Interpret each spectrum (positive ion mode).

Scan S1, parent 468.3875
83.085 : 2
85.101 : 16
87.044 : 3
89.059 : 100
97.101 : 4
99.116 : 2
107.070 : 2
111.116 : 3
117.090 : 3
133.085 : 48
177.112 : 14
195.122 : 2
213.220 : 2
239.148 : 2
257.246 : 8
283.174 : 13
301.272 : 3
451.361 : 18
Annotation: Low-mass fragments fit 133.085 C6H13O3+, 89.059 C4H9O2+, 85.101 C6H13+. No confident formula. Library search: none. Eluted at 651 s.

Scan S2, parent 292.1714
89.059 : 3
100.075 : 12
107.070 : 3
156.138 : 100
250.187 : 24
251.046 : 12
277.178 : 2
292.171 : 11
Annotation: Low-mass fragments fit 156.138 C9H18NO+. No confident formula. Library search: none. Eluted at 657 s.

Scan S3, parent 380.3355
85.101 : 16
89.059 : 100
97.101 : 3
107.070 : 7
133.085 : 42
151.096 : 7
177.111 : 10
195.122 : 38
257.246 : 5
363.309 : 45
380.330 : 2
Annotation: Low-mass fragments fit 151.096 C6H15O4+, 133.085 C6H13O3+, 107.070 C4H11O3+, 89.059 C4H9O2+, 85.101 C6H13+. No confident formula. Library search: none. Eluted at 654 s.

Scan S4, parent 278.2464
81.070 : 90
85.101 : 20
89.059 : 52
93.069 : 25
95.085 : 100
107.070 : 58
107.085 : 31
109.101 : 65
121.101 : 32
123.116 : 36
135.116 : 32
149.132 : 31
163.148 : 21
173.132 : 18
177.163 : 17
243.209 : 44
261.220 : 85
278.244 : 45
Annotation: Low-mass fragments fit 163.148 C12H19+, 149.132 C11H17+, 135.116 C10H15+, 123.116 C9H15+, 121.101 C9H13+, 109.101 C8H13+, 107.085 C8H11+, 95.085 C7H11+, 93.069 C7H9+, 85.101 C6H13+, 81.070 C6H9+. No confident formula. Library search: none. Eluted at 639 s.

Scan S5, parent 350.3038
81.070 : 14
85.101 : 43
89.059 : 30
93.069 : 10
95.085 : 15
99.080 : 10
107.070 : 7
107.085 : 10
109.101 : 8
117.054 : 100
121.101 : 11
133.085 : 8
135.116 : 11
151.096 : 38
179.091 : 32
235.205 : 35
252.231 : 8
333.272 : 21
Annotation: Low-mass fragments fit 135.116 C10H15+, 133.085 C6H13O3+, 121.101 C9H13+, 117.054 C5H9O3+, 109.101 C8H13+, 107.085 C8H11+, 107.070 C4H11O3+, 99.080 C6H11O+, 95.085 C7H11+, 93.069 C7H9+, 89.059 C4H9O2+, 85.101 C6H13+, 81.070 C6H9+. No confident formula. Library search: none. Eluted at 649 s.

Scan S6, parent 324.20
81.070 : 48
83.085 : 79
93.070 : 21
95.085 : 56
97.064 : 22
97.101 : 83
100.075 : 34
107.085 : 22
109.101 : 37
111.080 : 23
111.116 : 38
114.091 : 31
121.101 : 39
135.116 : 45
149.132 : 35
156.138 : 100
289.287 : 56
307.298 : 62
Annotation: Low-mass fragments fit 156.138 C9H18NO+, 149.132 C11H17+, 135.116 C10H15+, 121.101 C9H13+, 114.091 C6H12NO+, 111.116 C8H15+, 111.080 C7H11O+, 109.101 C8H13+, 107.085 C8H11+, 100.075 C5H10NO+, 97.101 C7H13+, 97.064 C6H9O+, 95.085 C7H11+, 93.070 C7H9+, 83.085 C6H11+, 81.070 C6H9+. No confident formula. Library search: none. Eluted at 656 s.

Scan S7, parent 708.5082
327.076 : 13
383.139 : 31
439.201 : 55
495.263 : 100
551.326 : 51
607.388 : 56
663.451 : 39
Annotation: No confident formula. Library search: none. Eluted at 646 s.

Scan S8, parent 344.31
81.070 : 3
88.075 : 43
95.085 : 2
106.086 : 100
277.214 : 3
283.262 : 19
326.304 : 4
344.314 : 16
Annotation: Low-mass fragments fit 106.086 C4H12NO2+, 88.075 C4H10NO+. No confident formula. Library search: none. Eluted at 653 s.

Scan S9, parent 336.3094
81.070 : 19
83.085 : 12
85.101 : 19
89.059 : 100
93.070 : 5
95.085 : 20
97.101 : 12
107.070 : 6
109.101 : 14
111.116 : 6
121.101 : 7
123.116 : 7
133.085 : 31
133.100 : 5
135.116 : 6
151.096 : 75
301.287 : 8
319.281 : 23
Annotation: Low-mass fragments fit 151.096 C6H15O4+, 135.116 C10H15+, 133.100 C10H13+, 133.085 C6H13O3+, 123.116 C9H15+, 121.101 C9H13+, 111.116 C8H15+, 109.101 C8H13+, 107.070 C4H11O3+, 97.101 C7H13+, 95.085 C7H11+, 89.059 C4H9O2+, 85.101 C6H13+, 83.085 C6H11+, 81.070 C6H9+. No confident formula. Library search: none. Eluted at 654 s.

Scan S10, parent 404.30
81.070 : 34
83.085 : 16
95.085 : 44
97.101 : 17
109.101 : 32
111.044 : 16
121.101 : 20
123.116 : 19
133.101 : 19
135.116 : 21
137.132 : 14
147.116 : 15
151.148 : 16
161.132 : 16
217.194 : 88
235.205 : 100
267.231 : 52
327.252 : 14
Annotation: Low-mass fragments fit 161.132 C12H17+, 151.148 C11H19+, 147.116 C11H15+, 137.132 C10H17+, 135.116 C10H15+, 133.101 C10H13+, 123.116 C9H15+, 121.101 C9H13+, 111.044 C6H7O2+, 109.101 C8H13+, 97.101 C7H13+, 95.085 C7H11+, 83.085 C6H11+, 81.070 C6H9+. No confident formula. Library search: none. Eluted at 655 s.

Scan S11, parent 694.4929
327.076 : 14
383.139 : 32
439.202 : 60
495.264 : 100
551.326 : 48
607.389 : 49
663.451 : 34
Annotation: No confident formula. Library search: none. Eluted at 656 s.

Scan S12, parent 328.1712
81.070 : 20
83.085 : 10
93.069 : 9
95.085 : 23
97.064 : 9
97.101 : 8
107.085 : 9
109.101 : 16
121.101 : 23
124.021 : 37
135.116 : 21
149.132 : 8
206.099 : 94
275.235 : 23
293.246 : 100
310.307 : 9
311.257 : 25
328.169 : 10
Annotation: Low-mass fragments fit 149.132 C11H17+, 135.116 C10H15+, 121.101 C9H13+, 109.101 C8H13+, 107.085 C8H11+, 97.101 C7H13+, 97.064 C6H9O+, 95.085 C7H11+, 93.069 C7H9+, 83.085 C6H11+, 81.070 C6H9+. No confident formula. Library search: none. Eluted at 642 s.

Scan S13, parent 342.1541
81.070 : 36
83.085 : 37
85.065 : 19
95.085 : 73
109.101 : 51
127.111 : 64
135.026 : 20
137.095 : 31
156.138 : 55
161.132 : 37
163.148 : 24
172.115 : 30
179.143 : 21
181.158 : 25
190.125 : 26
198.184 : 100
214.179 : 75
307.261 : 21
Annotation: Low-mass fragments fit 156.138 C9H18NO+, 137.095 C9H13O+, 127.111 C8H15O+, 109.101 C8H13+, 95.085 C7H11+, 85.065 C5H9O+, 83.085 C6H11+, 81.070 C6H9+. No confident formula. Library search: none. Eluted at 648 s.

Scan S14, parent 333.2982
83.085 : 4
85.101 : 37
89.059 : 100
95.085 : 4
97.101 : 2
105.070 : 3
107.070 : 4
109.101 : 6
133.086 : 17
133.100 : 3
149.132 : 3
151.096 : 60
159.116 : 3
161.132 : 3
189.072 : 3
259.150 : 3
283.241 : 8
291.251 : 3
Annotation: Low-mass fragments fit 151.096 C6H15O4+, 133.086 C6H13O3+, 109.101 C8H13+, 89.059 C4H9O2+, 85.101 C6H13+. No confident formula. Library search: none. Eluted at 656 s.

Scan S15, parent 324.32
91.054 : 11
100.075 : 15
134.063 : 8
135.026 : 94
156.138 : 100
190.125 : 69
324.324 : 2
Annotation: Low-mass fragments fit 100.075 C5H10NO+, 91.054 C7H7+. No confident formula. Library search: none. Eluted at 658 s.

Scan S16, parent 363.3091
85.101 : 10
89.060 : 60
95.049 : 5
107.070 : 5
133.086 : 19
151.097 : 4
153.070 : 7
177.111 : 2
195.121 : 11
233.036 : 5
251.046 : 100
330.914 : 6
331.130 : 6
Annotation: Low-mass fragments fit 153.070 C12H9+, 133.086 C6H13O3+, 107.070 C4H11O3+, 95.049 C6H7O+, 89.060 C4H9O2+, 85.101 C6H13+. No confident formula. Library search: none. Eluted at 654 s.

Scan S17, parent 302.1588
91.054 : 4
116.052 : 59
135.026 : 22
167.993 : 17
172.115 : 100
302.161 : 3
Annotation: No confident formula. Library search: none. Eluted at 649 s.

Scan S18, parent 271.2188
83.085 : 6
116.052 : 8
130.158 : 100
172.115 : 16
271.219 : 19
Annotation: Low-mass fragments fit 130.158 C8H20N+, 83.085 C6H11+. No confident formula. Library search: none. Eluted at 639 s.

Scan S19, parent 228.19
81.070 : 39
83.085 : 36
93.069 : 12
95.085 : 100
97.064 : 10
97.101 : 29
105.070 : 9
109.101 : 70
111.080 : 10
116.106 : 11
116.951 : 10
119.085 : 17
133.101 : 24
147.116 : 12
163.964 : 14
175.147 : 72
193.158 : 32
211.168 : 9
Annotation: No confident formula. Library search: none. Eluted at 646 s.

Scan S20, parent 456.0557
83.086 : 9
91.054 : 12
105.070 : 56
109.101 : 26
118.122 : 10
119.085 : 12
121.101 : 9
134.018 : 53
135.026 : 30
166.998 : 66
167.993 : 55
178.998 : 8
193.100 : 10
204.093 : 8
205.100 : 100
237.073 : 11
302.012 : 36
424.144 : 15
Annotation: Low-mass fragments fit 121.101 C9H13+, 119.085 C9H11+, 118.122 C6H16NO+, 109.101 C8H13+, 105.070 C8H9+, 91.054 C7H7+, 83.086 C6H11+. No confident formula. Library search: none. Eluted at 651 s.

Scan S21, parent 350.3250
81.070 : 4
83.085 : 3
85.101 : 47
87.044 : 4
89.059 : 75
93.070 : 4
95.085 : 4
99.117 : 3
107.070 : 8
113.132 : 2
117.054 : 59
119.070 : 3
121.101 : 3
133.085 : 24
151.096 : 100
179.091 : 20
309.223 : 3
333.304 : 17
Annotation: Low-mass fragments fit 151.096 C6H15O4+, 133.085 C6H13O3+, 117.054 C5H9O3+, 107.070 C4H11O3+, 89.059 C4H9O2+, 85.101 C6H13+. No confident formula. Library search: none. Eluted at 652 s.

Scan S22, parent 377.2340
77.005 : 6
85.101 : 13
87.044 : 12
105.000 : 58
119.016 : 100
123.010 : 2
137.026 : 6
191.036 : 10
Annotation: Low-mass fragments fit 87.044 C4H7O2+, 85.101 C6H13+. No confident formula. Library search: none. Eluted at 647 s.

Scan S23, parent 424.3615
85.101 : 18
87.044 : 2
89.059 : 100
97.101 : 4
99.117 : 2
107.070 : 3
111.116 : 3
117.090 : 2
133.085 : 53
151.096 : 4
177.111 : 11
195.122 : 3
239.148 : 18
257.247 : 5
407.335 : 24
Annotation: Low-mass fragments fit 133.085 C6H13O3+, 89.059 C4H9O2+, 85.101 C6H13+. No confident formula. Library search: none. Eluted at 653 s.

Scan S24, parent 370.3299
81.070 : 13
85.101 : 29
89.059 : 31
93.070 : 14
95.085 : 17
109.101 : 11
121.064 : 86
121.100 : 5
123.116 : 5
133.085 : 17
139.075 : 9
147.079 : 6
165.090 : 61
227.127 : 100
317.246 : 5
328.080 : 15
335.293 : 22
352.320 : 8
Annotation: Low-mass fragments fit 139.075 C8H11O2+, 133.085 C6H13O3+, 123.116 C9H15+, 121.100 C9H13+, 121.064 C8H9O+, 109.101 C8H13+, 95.085 C7H11+, 93.070 C7H9+, 89.059 C4H9O2+, 85.101 C6H13+, 81.070 C6H9+. No confident formula. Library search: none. Eluted at 641 s.

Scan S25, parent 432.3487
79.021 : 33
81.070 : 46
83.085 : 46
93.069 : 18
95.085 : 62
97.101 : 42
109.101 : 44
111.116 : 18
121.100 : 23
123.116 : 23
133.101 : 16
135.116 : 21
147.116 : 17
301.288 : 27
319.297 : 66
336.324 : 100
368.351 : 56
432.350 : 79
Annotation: Low-mass fragments fit 147.116 C11H15+, 135.116 C10H15+, 133.101 C10H13+, 123.116 C9H15+, 121.100 C9H13+, 111.116 C8H15+, 109.101 C8H13+, 97.101 C7H13+, 95.085 C7H11+, 93.069 C7H9+, 83.085 C6H11+, 81.070 C6H9+. No confident formula. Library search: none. Eluted at 638 s.

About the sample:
Source given for the study: environmental samples
MS platform: Q Exactive
Study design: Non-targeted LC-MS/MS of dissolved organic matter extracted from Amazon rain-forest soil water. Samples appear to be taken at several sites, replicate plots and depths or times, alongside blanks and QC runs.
Run details: setting: Amazon rain-forest soil; material: soil dissolved organic matter; method: C18 reverse phase, positive mode, Q Exactive; extract: solid phase extraction (PPL), methanol
Data set: Soil DOM
